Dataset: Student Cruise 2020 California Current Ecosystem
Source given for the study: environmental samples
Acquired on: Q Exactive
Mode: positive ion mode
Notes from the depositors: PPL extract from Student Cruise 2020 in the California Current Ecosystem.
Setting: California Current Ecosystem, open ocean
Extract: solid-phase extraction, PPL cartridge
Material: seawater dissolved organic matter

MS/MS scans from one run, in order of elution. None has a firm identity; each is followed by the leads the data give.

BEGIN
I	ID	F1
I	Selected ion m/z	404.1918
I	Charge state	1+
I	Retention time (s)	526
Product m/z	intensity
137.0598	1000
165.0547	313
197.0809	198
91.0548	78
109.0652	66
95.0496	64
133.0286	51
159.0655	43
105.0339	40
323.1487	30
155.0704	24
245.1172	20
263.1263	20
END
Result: Tentative composition C18H30NO9+. Estimated probability 0.56.
Peaks: 197.0809 = C10H13O4+; 165.0547 = C9H9O3+; 159.0655 = C7H11O4+; 137.0598 = C8H9O2+; 133.0286 = C8H5O2+; 109.0652 = C7H9O+; 105.0339 = C7H5O+; 95.0496 = C6H7O+; 91.0548 = C7H7+

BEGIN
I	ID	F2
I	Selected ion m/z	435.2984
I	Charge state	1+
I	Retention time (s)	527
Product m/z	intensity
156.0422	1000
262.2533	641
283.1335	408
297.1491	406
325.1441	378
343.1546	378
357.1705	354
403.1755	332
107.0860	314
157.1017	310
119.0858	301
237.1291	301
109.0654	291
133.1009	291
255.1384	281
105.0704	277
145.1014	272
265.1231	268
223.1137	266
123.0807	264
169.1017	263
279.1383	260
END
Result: Low-mass fragments fit 169.1017 C13H13+, 157.1017 C12H13+, 145.1014 C11H13+, 123.0807 C8H11O+, 119.0858 C9H11+, 109.0654 C7H9O+, 107.0860 C8H11+, 105.0704 C8H9+.

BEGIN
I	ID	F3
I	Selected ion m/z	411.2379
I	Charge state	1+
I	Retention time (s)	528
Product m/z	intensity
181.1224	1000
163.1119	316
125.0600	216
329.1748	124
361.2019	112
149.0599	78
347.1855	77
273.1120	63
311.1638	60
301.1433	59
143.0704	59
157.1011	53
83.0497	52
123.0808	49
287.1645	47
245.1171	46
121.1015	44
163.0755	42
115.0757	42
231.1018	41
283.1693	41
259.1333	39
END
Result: Ion C22H35O7+, likely [M+H]+ of C22H34O7; structure open. Estimated probability 0.90.
Peaks: 361.2019 = C21H29O5+ (CH6O2 lost); 347.1855 = C20H27O5+ (C2H8O2 lost); 283.1693 = C19H23O2+; 181.1224 = C11H17O2+; 163.1119 = C11H15O+; 163.0755 = C10H11O2+; 157.1011 = C12H13+; 149.0599 = C9H9O2+; 143.0704 = C7H11O3+; 125.0600 = C7H9O2+; 123.0808 = C8H11O+; 121.1015 = C9H13+; 115.0757 = C6H11O2+; 83.0497 = C5H7O+

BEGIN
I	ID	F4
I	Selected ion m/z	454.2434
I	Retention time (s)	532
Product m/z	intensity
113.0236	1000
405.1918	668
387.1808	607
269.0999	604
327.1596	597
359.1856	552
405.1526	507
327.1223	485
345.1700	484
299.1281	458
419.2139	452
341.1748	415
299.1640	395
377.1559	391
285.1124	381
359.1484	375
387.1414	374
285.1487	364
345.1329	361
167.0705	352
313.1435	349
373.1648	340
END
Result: Ion C23H36NO8+, likely [M+NH4]+ of C23H32O8; structure open.

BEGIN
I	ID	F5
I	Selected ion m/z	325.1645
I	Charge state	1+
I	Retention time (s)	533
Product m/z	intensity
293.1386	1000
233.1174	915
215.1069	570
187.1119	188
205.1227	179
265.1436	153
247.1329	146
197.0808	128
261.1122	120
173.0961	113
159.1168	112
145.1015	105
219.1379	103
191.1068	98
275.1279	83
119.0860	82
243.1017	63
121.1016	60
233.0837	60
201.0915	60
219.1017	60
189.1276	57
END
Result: Ion C17H25O6+, likely [M+H]+ of C17H24O6; structure open. Estimated probability 0.88.
Peaks: 293.1386 = C16H21O5+ (CH4O lost); 275.1279 = C16H19O4+ (CH6O2 lost); 265.1436 = C15H21O4+ (C2H4O2 lost); 261.1122 = C15H17O4+ (C2H8O2 lost); 247.1329 = C15H19O3+ (C2H6O3 lost); 243.1017 = C15H15O3+ (C2H10O3 lost); 233.1174 = C14H17O3+ (C3H8O3 lost); 219.1379 = C14H19O2+; 219.1017 = C13H15O3+; 215.1069 = C14H15O2+; 205.1227 = C13H17O2+; 197.0808 = C10H13O4+; 191.1068 = C12H15O2+; 189.1276 = C13H17O+; 187.1119 = C13H15O+; 173.0961 = C12H13O+; 159.1168 = C12H15+; 145.1015 = C11H13+; 121.1016 = C9H13+; 119.0860 = C9H11+

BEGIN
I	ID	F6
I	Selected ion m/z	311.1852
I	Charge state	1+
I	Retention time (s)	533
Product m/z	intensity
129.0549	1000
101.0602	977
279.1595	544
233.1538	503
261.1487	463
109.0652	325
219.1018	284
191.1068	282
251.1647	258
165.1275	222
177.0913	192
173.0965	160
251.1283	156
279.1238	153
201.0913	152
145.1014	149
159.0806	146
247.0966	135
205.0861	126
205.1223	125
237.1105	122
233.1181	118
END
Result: Ion C17H27O5+, likely [M+H]+ of C17H26O5; structure open. Estimated probability 0.80.
Peaks: 279.1595 = C16H23O4+ (CH4O lost); 261.1487 = C16H21O3+ (CH6O2 lost); 251.1647 = C15H23O3+ (C2H4O2 lost); 251.1283 = C14H19O4+ (C3H8O lost); 233.1538 = C15H21O2+ (C2H6O3 lost); 233.1181 = C14H17O3+ (C3H10O2 lost); 205.1223 = C13H17O2+; 191.1068 = C12H15O2+; 177.0913 = C11H13O2+; 165.1275 = C11H17O+; 159.0806 = C11H11O+; 145.1014 = C11H13+; 129.0549 = C6H9O3+; 109.0652 = C7H9O+; 101.0602 = C5H9O2+

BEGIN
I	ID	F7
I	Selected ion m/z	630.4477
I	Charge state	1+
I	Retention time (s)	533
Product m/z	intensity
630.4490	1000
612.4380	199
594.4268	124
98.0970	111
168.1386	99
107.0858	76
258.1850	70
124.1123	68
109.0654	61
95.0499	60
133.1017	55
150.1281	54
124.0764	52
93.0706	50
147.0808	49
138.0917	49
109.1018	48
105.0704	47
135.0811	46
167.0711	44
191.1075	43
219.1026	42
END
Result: Tentative composition C36H60N3O6+. Estimated probability 0.54.
Peaks: 630.4490 = C36H60N3O6+ precursor; 612.4380 = C36H58N3O5+ (H2O lost); 594.4268 = C36H56N3O4+ (2 H2O lost); 219.1026 = C13H15O3+; 191.1075 = C12H15O2+; 168.1386 = C10H18NO+; 167.0711 = C9H11O3+; 150.1281 = C10H16N+; 147.0808 = C10H11O+; 138.0917 = C8H12NO+; 135.0811 = C9H11O+; 133.1017 = C10H13+; 124.1123 = C8H14N+; 124.0764 = C7H10NO+; 109.1018 = C8H13+; 109.0654 = C7H9O+; 107.0858 = C8H11+; 105.0704 = C8H9+; 98.0970 = C6H12N+; 95.0499 = C6H7O+; 93.0706 = C7H9+
Ranked candidates for C36H59N3O6 [M+H]+: CCC1C=CCCC2(CC3CCC4C(C(=O)OCCCCCCCCCCCCCC(=O)[O-])C5(CCCC(C)O5)NC(=[N+]34)N2)O1 0.07; C=C1CC2(CCC(C3CCC4CCC(O)CC4(O)C3)C2)C2OC2(CO)CCC2C1CC2(CO)C1CCC(C(O)NC(=N)NC)C1 (in silico) 0.03; other 0.90

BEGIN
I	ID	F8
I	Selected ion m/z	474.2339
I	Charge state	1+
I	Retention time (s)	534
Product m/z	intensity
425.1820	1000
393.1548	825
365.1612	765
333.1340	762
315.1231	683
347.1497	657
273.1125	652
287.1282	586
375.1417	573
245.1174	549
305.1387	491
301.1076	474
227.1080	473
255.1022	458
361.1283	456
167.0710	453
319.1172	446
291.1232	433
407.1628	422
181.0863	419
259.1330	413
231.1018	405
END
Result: Tentative composition C22H36NO10+. Estimated probability 0.69.
Peaks: 425.1820 = C21H29O9+ (CH7NO lost); 393.1548 = C20H25O8+ (C2H11NO2 lost); 365.1612 = C19H25O7+; 347.1497 = C19H23O6+; 259.1330 = C16H19O3+; 255.1022 = C16H15O3+; 245.1174 = C15H17O3+; 231.1018 = C14H15O3+; 227.1080 = C15H15O2+; 181.0863 = C10H13O3+; 167.0710 = C9H11O3+

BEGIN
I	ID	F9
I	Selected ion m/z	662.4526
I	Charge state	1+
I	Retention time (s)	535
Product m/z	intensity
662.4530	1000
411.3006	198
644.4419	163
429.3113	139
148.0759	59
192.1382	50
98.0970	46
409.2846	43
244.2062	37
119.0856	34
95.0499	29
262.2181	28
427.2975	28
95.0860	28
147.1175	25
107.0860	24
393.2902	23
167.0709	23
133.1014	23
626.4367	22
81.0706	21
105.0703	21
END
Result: Tentative composition C40H60N3O5+. Estimated probability 0.81.
Peaks: 662.4530 = C40H60N3O5+ precursor; 427.2975 = C26H39N2O3+; 409.2846 = C23H39NO5+•; 393.2902 = C26H37N2O+; 262.2181 = C17H28NO+; 244.2062 = C17H26N+; 192.1382 = C12H18NO+; 167.0709 = C9H11O3+; 148.0759 = C9H10NO+; 147.1175 = C11H15+; 133.1014 = C10H13+; 119.0856 = C9H11+; 107.0860 = C8H11+; 105.0703 = C8H9+; 98.0970 = C6H12N+; 95.0860 = C7H11+; 95.0499 = C6H7O+; 81.0706 = C6H9+

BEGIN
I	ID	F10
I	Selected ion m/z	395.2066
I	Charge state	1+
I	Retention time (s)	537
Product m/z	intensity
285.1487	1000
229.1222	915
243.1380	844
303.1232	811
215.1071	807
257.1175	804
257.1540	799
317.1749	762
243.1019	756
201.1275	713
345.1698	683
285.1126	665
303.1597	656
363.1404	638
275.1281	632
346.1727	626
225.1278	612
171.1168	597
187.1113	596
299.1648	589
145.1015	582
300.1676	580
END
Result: Ion C21H31O7+, likely [M+H]+ of C21H30O7; structure open. Estimated probability 0.83.
Peaks: 345.1698 = C20H25O5+ (CH6O2 lost); 317.1749 = C19H25O4+ (C2H6O3 lost); 303.1597 = C18H23O4+ (C3H8O3 lost); 299.1648 = C19H23O3+ (C2H8O4 lost); 285.1487 = C18H21O3+; 275.1281 = C16H19O4+; 257.1540 = C17H21O2+; 243.1380 = C16H19O2+; 229.1222 = C15H17O2+; 215.1071 = C14H15O2+; 201.1275 = C14H17O+; 171.1168 = C13H15+; 145.1015 = C11H13+

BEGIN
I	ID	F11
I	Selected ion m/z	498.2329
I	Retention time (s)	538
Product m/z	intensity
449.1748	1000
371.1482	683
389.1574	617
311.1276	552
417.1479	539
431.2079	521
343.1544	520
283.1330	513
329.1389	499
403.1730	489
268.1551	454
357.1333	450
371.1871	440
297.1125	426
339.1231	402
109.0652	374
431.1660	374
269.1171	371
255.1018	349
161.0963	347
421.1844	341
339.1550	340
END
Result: Tentative composition C24H36NO10+.

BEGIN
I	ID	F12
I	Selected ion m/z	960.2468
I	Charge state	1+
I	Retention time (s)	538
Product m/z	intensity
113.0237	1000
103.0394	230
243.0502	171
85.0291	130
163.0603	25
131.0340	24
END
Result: Tentative composition C36H50NO29+. Estimated probability 0.64.
Peaks: 243.0502 = C10H11O7+; 113.0237 = C5H5O3+; 103.0394 = C4H7O3+; 85.0291 = C4H5O2+
Ranked candidates for C36H46O29 [M+NH4]+: COC(=O)CC(OC(=O)CC(OC(=O)CC(O)C(=O)OC(CC(=O)OC(CC(=O)OC)C(=O)OC)C(=O)OC(CC(=O)OC)C(=O)OC)C(=O)OC(CC(=O)OC)C(=O)OC)C(=O)OC 0.30; other 0.70

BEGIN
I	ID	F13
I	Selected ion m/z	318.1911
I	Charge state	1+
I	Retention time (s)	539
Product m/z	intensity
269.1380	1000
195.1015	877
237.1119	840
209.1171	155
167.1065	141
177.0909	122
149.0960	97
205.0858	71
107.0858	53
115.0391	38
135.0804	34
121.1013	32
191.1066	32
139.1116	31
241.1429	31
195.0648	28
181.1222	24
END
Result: Ion C15H28NO6+, likely [M+NH4]+ of C15H24O6; structure open.

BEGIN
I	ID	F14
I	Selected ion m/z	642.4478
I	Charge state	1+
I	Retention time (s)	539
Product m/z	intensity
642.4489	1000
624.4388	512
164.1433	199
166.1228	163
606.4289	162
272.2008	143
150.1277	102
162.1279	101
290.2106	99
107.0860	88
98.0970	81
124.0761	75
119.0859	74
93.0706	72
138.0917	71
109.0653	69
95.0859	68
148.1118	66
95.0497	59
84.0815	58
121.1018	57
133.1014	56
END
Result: Tentative composition C37H60N3O6+. Estimated probability 0.54.
Peaks: 642.4489 = C37H60N3O6+ precursor; 624.4388 = C37H58N3O5+ (H2O lost); 606.4289 = C37H56N3O4+ (2 H2O lost); 272.2008 = C18H26NO+; 166.1228 = C10H16NO+; 164.1433 = C11H18N+; 162.1279 = C11H16N+; 150.1277 = C10H16N+; 148.1118 = C10H14N+; 138.0917 = C8H12NO+; 133.1014 = C10H13+; 124.0761 = C7H10NO+; 121.1018 = C9H13+; 119.0859 = C9H11+; 109.0653 = C7H9O+; 107.0860 = C8H11+; 98.0970 = C6H12N+; 95.0859 = C7H11+; 95.0497 = C6H7O+; 93.0706 = C7H9+; 84.0815 = C5H10N+

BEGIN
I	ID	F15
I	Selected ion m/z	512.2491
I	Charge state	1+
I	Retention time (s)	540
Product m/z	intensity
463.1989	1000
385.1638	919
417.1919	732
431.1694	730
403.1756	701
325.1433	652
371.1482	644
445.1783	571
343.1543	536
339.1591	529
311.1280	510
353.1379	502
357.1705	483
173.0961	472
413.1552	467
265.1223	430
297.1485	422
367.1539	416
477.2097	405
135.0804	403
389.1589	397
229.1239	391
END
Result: Tentative composition C25H38NO10+.

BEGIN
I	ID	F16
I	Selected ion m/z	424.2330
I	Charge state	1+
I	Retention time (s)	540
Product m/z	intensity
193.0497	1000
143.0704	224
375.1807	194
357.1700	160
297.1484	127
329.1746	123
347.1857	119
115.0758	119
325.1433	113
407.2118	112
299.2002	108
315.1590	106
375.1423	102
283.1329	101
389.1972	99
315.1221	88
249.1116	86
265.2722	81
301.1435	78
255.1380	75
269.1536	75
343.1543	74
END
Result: Ion C22H34NO7+, likely [M+NH4]+ of C22H30O7; structure open. Estimated probability 0.85.
Peaks: 389.1972 = C22H29O6+ (H2O + NH3 lost); 375.1807 = C21H27O6+ (CH7NO lost); 357.1700 = C21H25O5+ (CH9NO2 lost); 347.1857 = C20H27O5+ (C2H7NO2 lost); 343.1543 = C20H23O5+ (C2H11NO2 lost); 193.0497 = C10H9O4+; 143.0704 = C7H11O3+; 115.0758 = C6H11O2+

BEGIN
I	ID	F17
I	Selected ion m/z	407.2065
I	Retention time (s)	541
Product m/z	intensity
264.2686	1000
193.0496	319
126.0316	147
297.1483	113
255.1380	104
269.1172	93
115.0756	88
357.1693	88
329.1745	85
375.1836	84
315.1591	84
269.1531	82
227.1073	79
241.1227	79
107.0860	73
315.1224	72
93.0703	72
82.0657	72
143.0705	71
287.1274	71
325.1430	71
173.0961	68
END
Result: Ion C22H31O7+, likely [M+H]+ of C22H30O7; structure open. Some main peaks are unassigned, so the spectrum may be mixed.

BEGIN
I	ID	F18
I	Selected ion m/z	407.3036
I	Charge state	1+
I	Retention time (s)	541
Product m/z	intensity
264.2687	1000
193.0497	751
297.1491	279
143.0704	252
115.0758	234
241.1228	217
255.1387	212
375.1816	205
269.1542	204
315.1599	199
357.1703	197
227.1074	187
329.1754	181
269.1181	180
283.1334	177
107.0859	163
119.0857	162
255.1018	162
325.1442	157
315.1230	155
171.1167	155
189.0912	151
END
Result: Low-mass fragments fit 143.0704 C7H11O3+, 119.0857 C9H11+, 115.0758 C6H11O2+, 107.0859 C8H11+.

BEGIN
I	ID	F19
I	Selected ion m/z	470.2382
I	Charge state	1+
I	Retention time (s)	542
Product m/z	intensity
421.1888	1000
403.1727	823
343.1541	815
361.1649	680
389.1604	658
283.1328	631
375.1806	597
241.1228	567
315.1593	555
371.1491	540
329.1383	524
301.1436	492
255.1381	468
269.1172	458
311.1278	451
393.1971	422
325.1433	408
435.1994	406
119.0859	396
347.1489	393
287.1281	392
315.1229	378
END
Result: The ion is C23H36NO9+.

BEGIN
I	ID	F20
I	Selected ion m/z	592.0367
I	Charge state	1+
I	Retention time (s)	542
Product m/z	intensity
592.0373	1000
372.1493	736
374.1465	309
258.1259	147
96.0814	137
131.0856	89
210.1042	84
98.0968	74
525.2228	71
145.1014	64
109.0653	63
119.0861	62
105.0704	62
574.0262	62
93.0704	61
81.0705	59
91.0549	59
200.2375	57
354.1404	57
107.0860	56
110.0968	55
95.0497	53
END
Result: Low-mass fragments fit 145.1014 C11H13+, 131.0856 C10H11+, 119.0861 C9H11+, 110.0968 C7H12N+, 109.0653 C7H9O+, 107.0860 C8H11+, 105.0704 C8H9+, 98.0968 C6H12N+, 96.0814 C6H10N+, 95.0497 C6H7O+, 93.0704 C7H9+, 91.0549 C7H7+, 81.0705 C6H9+.

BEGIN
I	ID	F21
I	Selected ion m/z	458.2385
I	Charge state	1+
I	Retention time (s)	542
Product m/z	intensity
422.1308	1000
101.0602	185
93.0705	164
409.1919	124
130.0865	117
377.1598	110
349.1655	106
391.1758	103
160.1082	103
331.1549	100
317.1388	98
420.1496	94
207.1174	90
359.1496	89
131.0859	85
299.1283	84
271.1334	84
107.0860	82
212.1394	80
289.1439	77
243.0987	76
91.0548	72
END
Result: Tentative composition C22H36NO9+.

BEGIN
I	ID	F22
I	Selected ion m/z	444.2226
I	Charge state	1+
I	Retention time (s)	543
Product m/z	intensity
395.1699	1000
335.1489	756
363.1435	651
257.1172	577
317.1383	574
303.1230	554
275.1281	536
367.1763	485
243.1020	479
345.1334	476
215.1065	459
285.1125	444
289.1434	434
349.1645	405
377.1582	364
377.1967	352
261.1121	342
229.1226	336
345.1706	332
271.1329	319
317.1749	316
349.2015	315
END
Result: Ion C21H34NO9+, likely [M+NH4]+ of C21H30O9; structure open.
